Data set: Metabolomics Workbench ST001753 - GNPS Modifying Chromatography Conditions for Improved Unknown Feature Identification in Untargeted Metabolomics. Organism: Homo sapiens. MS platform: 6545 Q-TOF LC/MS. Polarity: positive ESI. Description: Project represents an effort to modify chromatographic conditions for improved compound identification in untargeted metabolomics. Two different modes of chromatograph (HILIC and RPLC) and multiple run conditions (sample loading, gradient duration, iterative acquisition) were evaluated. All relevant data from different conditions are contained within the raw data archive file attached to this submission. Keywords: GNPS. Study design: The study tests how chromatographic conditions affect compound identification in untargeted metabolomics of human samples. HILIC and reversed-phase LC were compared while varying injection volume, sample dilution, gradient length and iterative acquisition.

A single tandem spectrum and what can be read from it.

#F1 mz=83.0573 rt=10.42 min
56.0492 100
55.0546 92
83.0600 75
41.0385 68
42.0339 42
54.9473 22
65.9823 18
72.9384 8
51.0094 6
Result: Formula: undetermined. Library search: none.
